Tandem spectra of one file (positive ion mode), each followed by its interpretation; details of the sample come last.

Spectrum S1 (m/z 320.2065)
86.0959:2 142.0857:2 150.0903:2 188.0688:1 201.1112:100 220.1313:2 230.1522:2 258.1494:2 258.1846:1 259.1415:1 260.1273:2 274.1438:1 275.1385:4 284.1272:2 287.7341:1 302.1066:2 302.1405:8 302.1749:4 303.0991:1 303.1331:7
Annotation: Formula candidates: C15H30NO6+, score 0.45. Eluted at 171 s.

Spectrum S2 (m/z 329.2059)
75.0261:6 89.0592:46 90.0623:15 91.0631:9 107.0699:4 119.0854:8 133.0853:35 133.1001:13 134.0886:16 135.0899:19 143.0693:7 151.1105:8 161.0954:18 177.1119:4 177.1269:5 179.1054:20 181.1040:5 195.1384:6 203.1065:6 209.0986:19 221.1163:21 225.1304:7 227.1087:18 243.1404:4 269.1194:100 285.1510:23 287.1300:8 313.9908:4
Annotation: Ion formula probably C16H29N2O5+. This scan alone may not settle the call. Eluted at 178 s.

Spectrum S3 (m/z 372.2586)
86.0956:2 87.0435:3 89.0591:69[C4H9O2+] 90.0624:3 103.0383:10[C4H7O3+] 103.0747:1 107.0697:7[C4H11O3+] 130.0855:1 131.0696:2 133.0853:100[C6H13O3+] 134.0888:4 143.0251:2 147.0645:3 149.1163:1 151.0959:2 164.1428:1 177.1113:26[C8H17O4+ loss of C8H21NO4] 195.1221:3 221.1377:3 239.1481:7[C10H23O6+ loss of C6H15NO2] 279.1428:2 283.1741:7[C12H27O7+ loss of C4H11NO] 327.1654:1 327.1996:39[C14H31O8+ loss of C2H7N] 354.1403:3 354.2266:2 355.1288:2 355.1660:2
Annotation: Likely formula C16H34O8 ([M+NH4]+, ion C16H38NO8+). Estimated probability 0.86. Eluted at 187 s.
Possible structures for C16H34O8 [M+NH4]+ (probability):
CCOCCOCCOCCOCCOCCOCCOCCO (0.30)
CCC(O)COCCOCCOCCOCCOCCOCCO (0.05)
none of these (0.65)

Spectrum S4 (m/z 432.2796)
86.0958:2 87.0435:16[C4H7O2+] 89.0591:81[C4H9O2+] 90.0624:3 107.0697:7[C4H11O3+] 113.0593:2 130.0857:2 131.0697:6[C6H11O3+] 133.0853:100[C6H13O3+] 134.0885:6 151.0957:2 175.0954:4 177.1114:22[C8H17O4+] 178.0855:1 178.1146:2 190.0708:1 195.1218:1 221.1373:3 239.1484:2 247.0625:1 283.1756:2 327.2021:1 371.2254:2 388.1780:1 414.1552:2 415.1460:1 415.1857:2 415.2558:4
Annotation: Likely Nonaethylene glycol, OCCOCCOCCOCCOCCOCCOCCOCCOCCO (C18H38O10, [M+NH4]+). Estimated probability 0.86. Eluted at 189 s.
Possible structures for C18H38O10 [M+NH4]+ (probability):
Nonaethylene glycol, OCCOCCOCCOCCOCCOCCOCCOCCOCCO (0.86)
none of these (0.14)

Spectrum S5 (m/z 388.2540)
50.9159:1 52.9610:1 62.9132:1 83.0825:1 84.8665:1 87.0435:3 89.0591:82[C4H9O2+] 93.8892:2 100.1252:1 107.0694:7[C4H11O3+] 131.0698:2 133.0853:100[C6H13O3+] 134.8677:2 151.0961:3 162.9638:2 177.1114:27[C8H17O4+] 221.1372:4 225.0553:1 232.9249:1 239.1488:3 283.1749:3 300.1511:2 327.2003:2 346.9864:1 371.2250:14[C16H35O9+ loss of NH3]
Annotation: Likely Octaethylene glycol, OCCOCCOCCOCCOCCOCCOCCOCCO (C16H34O9, [M+NH4]+). Estimated probability 0.89. Eluted at 192 s.
Possible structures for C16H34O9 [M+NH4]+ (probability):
Octaethylene glycol, OCCOCCOCCOCCOCCOCCOCCOCCO (0.89)
none of these (0.11)

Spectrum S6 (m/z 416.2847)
87.0435:3 89.0591:70[C4H9O2+] 90.0624:4 107.0696:6[C4H11O3+] 131.0696:2 133.0852:100[C6H13O3+] 134.0885:7 151.0960:2 175.0959:1 177.1113:28[C8H17O4+] 178.1147:3 195.1221:2 221.1373:3 239.1478:3 283.1737:4 327.2003:4[C14H31O8+ loss of C4H11NO] 371.2260:17[C16H35O9+ loss of C2H7N] 372.2296:4 416.2850:1[C18H42NO9+ (precursor)]
Annotation: Likely formula C18H38O9 ([M+NH4]+, ion C18H42NO9+). Class: Organooxygen compounds. Estimated probability 0.84. Eluted at 192 s.
Possible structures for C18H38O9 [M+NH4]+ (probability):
3,6,9,12,15,18,21,24-octaoxahexacosan-1-ol, CCOCCOCCOCCOCCOCCOCCOCCOCCO (0.41)
none of these (0.59)

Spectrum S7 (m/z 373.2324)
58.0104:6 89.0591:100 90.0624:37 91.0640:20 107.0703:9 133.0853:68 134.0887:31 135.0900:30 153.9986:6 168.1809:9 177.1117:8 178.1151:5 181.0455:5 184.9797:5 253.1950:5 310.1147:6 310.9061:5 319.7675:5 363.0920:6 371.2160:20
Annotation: By mass alone: 133.0853 C6H13O3+, 107.0703 C4H11O3+, 89.0591 C4H9O2+. Eluted at 194 s.

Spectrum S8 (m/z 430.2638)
87.0436:18[C4H7O2+] 89.0592:55[C4H9O2+] 90.0626:2 103.0384:100[C4H7O3+] 103.0747:4 104.0418:5 107.0697:7[C4H11O3+] 121.0854:4 131.0698:20[C6H11O3+] 133.0854:78[C6H13O3+] 134.0888:5 147.0647:18[C6H11O4+] 163.0959:9[C7H15O4+] 175.0960:13[C8H15O4+] 177.1115:27[C8H17O4+] 178.1148:3 191.0908:6[C8H15O5+] 207.1220:7[C9H19O5+] 219.1220:4 221.1380:3 235.1167:7[C10H19O6+ loss of C8H21NO4] 251.1479:2 253.1642:3 283.1740:2 327.1994:2 339.2003:4 385.2058:10[C16H33O10+ loss of C2H7N] 386.2097:2
Annotation: Tentatively CCOC(=O)COCCOCCOCCOCCOCCOCCOCCO (C18H36O10, [M+NH4]+). Class: Carboxylic acids and derivatives. Estimated probability 0.68. Eluted at 196 s.
Possible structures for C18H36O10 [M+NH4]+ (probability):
CCOC(=O)COCCOCCOCCOCCOCCOCCOCCO (0.68)
COC(=O)CCOCCOCCOCCOCCOCCOCCOCCO (0.05)
none of these (0.27)

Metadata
Source given for the study: environmental samples
Acquired on: LTQ Orbitrap Elite
Run details: setting: surf zone; extract: PPL solid-phase extraction; material: seawater or river water; method: LC-MS/MS positive mode, LTQ Orbitrap Elite; latitude and longitude as deposited: 32.63 N, 117.14 W
Study: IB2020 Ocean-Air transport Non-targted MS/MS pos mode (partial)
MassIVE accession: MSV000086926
